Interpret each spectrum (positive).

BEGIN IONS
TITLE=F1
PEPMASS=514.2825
126.0208 26
140.0724 11
160.0417 12
169.1032 10
197.1370 6
208.0620 24
213.1175 7
214.1366 6
223.1506 9 C14H23S+
227.1397 12
235.1502 7 C15H23S+
253.1629 7 C15H25OS+
306.2064 8 C18H28NO3+
317.2269 12 C24H29+
335.2359 55 C24H31O+
336.2364 9
353.2462 11 C24H33O2+
460.2545 39
461.2517 10
462.2600 10
463.2452 7
478.2624 100 C26H40NO5S+ (loss of 2 H2O)
479.2643 21
480.2643 11
494.2507 8
496.2711 33 C26H42NO6S+ (loss of H2O)
497.2716 7
514.2836 24 C26H44NO7S+ (precursor)
END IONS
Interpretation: Likely formula C26H43NO7S ([M+H]+, ion C26H44NO7S+). Likely class: Steroids and steroid derivatives. RT 258 s.
Candidates for C26H43NO7S [M+H]+, with the chance of each: 7-oxo-taurodeoxycholate, CC(CCC(=O)NCCS(=O)(=O)O)C1CCC2C3C(=O)CC4CC(O)CCC4(C)C3CC(O)C12C: 0.38; CC(CCC(=O)NCCS(=O)(=O)O)C1CCC2C3C(O)CC4CC(O)CCC4(C)C3CC(=O)C12C: 0.05; CC(CCC(=O)NCCS(=O)(=O)O)C1CCC2C3C(O)CC4CC(=O)CCC4(C)C3CC(O)C12C: 0.03; not listed: 0.54

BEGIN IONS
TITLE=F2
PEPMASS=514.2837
126.0215 36 C2H8NO3S+
147.1163 10 C11H15+
160.0448 18
163.1073 10
183.1161 11 C14H15+
208.0669 15
211.1491 10 C16H19+
223.1493 10 C17H19+
229.1567 11
317.2258 9 C24H29+
335.2374 66 C24H31O+
336.2397 9
337.1445 9
353.2502 20 C21H37O2S+
378.1774 13
432.1656 11
460.2502 67 C26H38NO4S+ (loss of 3 H2O)
461.2656 11
462.2589 9
463.2801 10
476.2505 11
478.2630 100 C26H40NO5S+ (loss of 2 H2O)
479.2657 14
480.2707 14
496.2718 43 C26H42NO6S+ (loss of H2O)
497.2776 14
511.2535 12
514.2841 63 C26H44NO7S+ (precursor)
END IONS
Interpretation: Likely formula C26H43NO7S ([M+H]+, ion C26H44NO7S+). Likely class: Steroids and steroid derivatives. RT 259 s.
Candidates for C26H43NO7S [M+H]+, with the chance of each: 7-oxo-taurodeoxycholate, CC(CCC(=O)NCCS(=O)(=O)O)C1CCC2C3C(=O)CC4CC(O)CCC4(C)C3CC(O)C12C: 0.38; CC(CCC(=O)NCCS(=O)(=O)O)C1CCC2C3C(O)CC4CC(O)CCC4(C)C3CC(=O)C12C: 0.03; not listed: 0.59

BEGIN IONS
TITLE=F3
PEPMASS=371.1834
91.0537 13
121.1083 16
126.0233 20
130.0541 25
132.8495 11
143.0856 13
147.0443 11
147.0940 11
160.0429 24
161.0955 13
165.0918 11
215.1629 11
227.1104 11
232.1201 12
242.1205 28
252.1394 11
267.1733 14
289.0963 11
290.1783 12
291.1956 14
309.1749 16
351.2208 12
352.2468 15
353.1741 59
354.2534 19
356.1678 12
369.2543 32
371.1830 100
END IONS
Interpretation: Ion formula probably C20H28NaO5+. RT 252 s.

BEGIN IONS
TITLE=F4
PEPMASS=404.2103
81.0720 7
101.0238 6 C4H5O3+
122.0260 17 C3H8NO2S+
125.0726 6
130.0503 100 C5H8NO3+
131.0531 8
143.0756 7
149.0966 9 C10H13O+
160.0443 7
164.0370 13 C5H10NO3S+
189.0961 8
191.1424 6 C13H19O+
205.1589 12 C14H21O+
209.0811 6 C11H13O4+
221.1544 7 C14H21O2+
223.1667 15
257.1548 7 C17H21O2+
259.1410 6
300.1885 8
344.2066 8 C17H30NO6+ (loss of C2H4S)
363.2118 12
384.1898 9
385.1862 7
387.2027 7
388.2038 6
402.1949 9
402.2854 23
404.2140 31 C19H34NO6S+ (precursor)
END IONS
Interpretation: Likely formula C19H33NO6S ([M+H]+, ion C19H34NO6S+). Likely class: Carboxylic acids and derivatives. RT 258 s.

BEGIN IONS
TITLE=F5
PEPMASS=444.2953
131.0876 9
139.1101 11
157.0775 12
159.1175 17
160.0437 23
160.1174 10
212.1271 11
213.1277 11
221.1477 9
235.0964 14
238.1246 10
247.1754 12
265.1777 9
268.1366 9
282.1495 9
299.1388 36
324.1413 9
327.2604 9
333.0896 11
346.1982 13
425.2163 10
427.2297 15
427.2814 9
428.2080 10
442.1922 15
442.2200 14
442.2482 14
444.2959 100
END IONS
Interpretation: Low-mass fragments fit 159.1175 C12H15+. RT 251 s.

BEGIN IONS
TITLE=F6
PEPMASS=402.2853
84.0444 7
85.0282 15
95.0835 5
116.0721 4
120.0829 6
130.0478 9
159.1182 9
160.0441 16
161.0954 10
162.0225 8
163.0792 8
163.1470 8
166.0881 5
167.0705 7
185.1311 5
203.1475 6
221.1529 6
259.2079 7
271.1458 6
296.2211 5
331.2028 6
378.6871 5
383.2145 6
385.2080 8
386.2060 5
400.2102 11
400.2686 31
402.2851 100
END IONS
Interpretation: Low-mass fragments fit 85.0282 C4H5O2+, 84.0444 C4H6NO+. RT 247 s.

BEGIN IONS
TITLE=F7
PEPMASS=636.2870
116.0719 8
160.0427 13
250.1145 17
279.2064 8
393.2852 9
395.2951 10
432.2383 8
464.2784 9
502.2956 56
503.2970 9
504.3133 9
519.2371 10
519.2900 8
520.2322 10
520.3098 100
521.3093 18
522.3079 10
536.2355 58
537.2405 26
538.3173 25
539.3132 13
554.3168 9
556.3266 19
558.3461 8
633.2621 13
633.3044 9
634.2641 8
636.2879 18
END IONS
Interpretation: No confident match or formula. RT 254 s.

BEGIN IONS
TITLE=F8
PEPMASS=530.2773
126.0213 35 C2H8NO3S+
130.0625 18
149.1369 15
159.0925 20
159.1196 29 C9H19S+
160.0446 29
161.1310 15
189.0948 17 C9H17O2S+
195.1170 22 C15H15+
197.1347 15 C12H21S+
201.0687 20 C16H9+
217.0897 16 C10H17O3S+
244.1307 21
257.1623 16
297.2250 25 C18H33OS+
333.0903 20
333.2399 22
341.1875 21
375.1410 16
387.2537 27 C24H35O4+
388.2590 21 C24H36O4+•
413.2215 19 C18H37O8S+
413.3100 15
462.2617 24 C26H38O7+•
480.2745 22
512.2651 100 C26H42NO7S+ (loss of H2O)
513.2780 25 C26H43NO7S+•
527.3308 21
END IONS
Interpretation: Ion formula probably C26H44NO8S+. A better scan would help confirm this. RT 252 s.

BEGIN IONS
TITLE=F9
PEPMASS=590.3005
86.0947 9
117.0578 7
120.0804 12 C8H10N+
130.0623 9
159.0757 6 C6H11N2O3+
159.0926 13 C10H11N2+
160.0409 11
185.0752 8
199.1826 8
209.1270 6
213.1232 100 C10H17N2O3+
214.1246 7
227.1437 7 C16H19O+
229.1537 6 C11H21N2O3+
231.1135 10 C13H15N2O2+
360.1934 7
361.1908 7
411.1741 6 C23H27N2O3S+
423.9066 28
424.2374 13
462.2671 15
493.7866 17
494.2859 9
570.2303 7
570.2650 10
587.1993 6
588.3281 11
590.3023 60 C29H44N5O6S+ (precursor)
END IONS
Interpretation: Ion formula probably C29H44N5O6S+. A better scan would help confirm this. RT 245 s.

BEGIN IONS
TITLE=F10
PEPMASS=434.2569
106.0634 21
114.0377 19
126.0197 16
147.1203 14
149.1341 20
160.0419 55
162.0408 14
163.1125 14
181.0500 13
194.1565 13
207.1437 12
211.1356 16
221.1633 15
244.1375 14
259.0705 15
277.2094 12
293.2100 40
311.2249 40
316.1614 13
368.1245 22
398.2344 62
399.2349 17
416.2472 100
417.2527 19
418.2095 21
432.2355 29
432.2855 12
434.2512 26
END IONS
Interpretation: Mass differences fit H2O to 416.2472, 2 H2O to 398.2344. Low-mass fragments fit 163.1125 C11H15O+. RT 248 s.

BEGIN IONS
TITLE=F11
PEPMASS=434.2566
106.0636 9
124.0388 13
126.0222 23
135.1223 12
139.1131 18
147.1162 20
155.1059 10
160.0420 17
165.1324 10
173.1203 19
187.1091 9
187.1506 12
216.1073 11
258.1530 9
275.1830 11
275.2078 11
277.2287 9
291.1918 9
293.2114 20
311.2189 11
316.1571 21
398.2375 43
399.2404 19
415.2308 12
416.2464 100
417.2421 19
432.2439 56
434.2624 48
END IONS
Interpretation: Mass differences fit H2O to 416.2464. Formula candidates: C21H40NO6S+, score 0.59. If right, neutral C21H39NO6S, [M+H]+. Under C21H40NO6S+: fragment formulas: 416.2464 C21H38NO5S+, 398.2375 C21H36NO4S+, 316.1571 C15H26NO4S+, 293.2114 C18H29O3+, 275.1830 C18H27S+, 258.1530 C13H24NO2S+, 187.1506 C11H23S+, 160.0420 C6H10NO2S+, 155.1059 C9H15O2+, 147.1162 C11H15+, 126.0222 C2H8NO3S+, 124.0388 C6H6NO2+. RT 251 s.

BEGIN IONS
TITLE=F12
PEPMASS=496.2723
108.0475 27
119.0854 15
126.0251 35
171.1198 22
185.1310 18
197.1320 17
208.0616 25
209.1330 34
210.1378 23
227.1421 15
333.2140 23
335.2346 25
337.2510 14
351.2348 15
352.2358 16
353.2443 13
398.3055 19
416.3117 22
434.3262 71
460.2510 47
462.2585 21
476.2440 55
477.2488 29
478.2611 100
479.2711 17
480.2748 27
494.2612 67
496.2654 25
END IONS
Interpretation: The ion is C26H42NO6S+. A better scan would help confirm this. RT 259 s.

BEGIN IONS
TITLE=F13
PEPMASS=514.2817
121.1010 23 C9H13+
126.0219 55 C2H8NO3S+
159.1171 20 C12H15+
160.0429 31 C6H10NO2S+
167.0913 16 C6H15O5+
197.1301 19
199.1461 15
208.0638 38 C7H14NO4S+
213.1211 17
225.1639 23 C17H21+
229.1502 20
235.1524 21 C15H23S+
255.1137 18
299.1375 15 C14H21NO6+•
335.2365 61 C24H31O+
336.2384 26
378.1909 16 C20H28NO6+
400.2321 17
460.2504 56 C26H38NO4S+ (loss of 3 H2O)
462.2608 18
478.2619 100 C26H40NO5S+ (loss of 2 H2O)
479.2642 35
480.2812 16
496.2736 52 C26H42NO6S+ (loss of H2O)
498.2602 22
500.2424 17
512.1908 16
514.2816 95 C26H44NO7S+ (precursor)
END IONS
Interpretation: Likely formula C26H43NO7S ([M+H]+, ion C26H44NO7S+). Likely class: Steroids and steroid derivatives. RT 257 s.
Candidates for C26H43NO7S [M+H]+, with the chance of each: 7-oxo-taurodeoxycholate, CC(CCC(=O)NCCS(=O)(=O)O)C1CCC2C3C(=O)CC4CC(O)CCC4(C)C3CC(O)C12C: 0.16; not listed: 0.84

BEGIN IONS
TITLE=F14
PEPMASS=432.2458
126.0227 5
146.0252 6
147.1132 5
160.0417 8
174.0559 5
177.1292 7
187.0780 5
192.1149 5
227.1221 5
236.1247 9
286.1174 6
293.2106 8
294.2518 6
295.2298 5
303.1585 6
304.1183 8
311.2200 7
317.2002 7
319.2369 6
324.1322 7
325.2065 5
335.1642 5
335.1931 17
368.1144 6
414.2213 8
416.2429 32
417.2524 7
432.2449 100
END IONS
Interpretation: The ion is C21H35N3NaO5+. This ion alone may not settle the call. RT 257 s.

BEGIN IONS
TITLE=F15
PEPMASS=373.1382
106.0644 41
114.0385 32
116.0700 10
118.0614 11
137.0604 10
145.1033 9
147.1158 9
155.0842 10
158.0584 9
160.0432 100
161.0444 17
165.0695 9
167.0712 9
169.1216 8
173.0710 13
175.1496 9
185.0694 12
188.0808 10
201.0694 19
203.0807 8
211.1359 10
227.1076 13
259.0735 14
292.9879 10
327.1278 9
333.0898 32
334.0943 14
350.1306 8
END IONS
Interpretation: Low-mass fragments fit 167.0712 C9H11O3+, 137.0604 C8H9O2+, 116.0700 C5H10NO2+, 106.0644 C7H8N+. RT 259 s.

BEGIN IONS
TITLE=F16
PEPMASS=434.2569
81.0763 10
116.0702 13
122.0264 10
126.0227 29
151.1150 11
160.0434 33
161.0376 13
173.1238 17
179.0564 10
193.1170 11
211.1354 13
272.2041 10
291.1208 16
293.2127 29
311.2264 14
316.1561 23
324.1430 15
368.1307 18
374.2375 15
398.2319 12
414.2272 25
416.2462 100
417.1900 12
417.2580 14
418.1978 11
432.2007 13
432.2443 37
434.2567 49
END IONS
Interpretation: Mass differences fit H2O to 416.2462, C2H4O2 to 374.2375, C6H10O5 to 272.2041. Low-mass fragments fit 116.0702 C5H10NO2+. RT 249 s.

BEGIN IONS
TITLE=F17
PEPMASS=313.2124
86.0955 11 C5H12N+
116.0452 3
116.0708 100 C5H10NO2+
117.0727 10
145.1026 11
154.1209 3
160.0448 3
168.1427 4
169.1041 3
170.1548 12 C10H20NO+
182.1171 11 C10H16NO2+
183.1195 6
187.1103 4
193.1014 5
196.1359 3
198.1501 19
199.1525 5
209.1319 4
210.1393 6
211.1093 5
236.1597 4
237.1839 3
254.1725 3
267.1734 13
268.1811 3
275.2005 6
284.1136 3
313.2136 11 C16H29N2O4+ (precursor)
END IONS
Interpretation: Likely formula C16H28N2O4 ([M+H]+, ion C16H29N2O4+). Likely class: Carboxylic acids and derivatives. A better scan would help confirm this. RT 245 s.

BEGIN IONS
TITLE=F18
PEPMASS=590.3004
84.0783 8
86.0955 5 C5H12N+
116.0721 8
120.0806 7 C8H10N+
126.0232 6
132.0824 7
155.1173 6 C8H15N2O+
159.0979 6
160.0449 5
184.0744 9 C4H14N3O3S+
187.1474 10 C14H19+
213.1228 100 C10H17N2O3+
214.1303 18 C8H16N5O2+
217.1390 6
227.1006 8
227.1443 10 C16H19O+
360.1917 7
423.8999 11
424.2358 14
475.2352 8
478.2742 5 C25H40N3O4S+
493.7917 10
494.2907 6 C27H44NO5S+ (loss of C2N4O)
570.2371 6
571.2457 5
588.2944 6
588.3300 18
590.3004 61
END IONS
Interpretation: Ion formula probably C29H44N5O6S+. A better scan would help confirm this. RT 244 s.

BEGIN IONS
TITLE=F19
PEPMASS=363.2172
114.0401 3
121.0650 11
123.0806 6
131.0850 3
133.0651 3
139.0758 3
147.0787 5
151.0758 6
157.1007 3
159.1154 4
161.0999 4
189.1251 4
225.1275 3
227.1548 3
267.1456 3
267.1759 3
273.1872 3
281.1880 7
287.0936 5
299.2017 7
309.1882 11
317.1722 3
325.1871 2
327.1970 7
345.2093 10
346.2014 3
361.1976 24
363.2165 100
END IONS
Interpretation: The ion is C21H31O5+. RT 259 s.

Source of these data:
Organism or sample type: Mus musculus
Acquired on: maXis
Preparation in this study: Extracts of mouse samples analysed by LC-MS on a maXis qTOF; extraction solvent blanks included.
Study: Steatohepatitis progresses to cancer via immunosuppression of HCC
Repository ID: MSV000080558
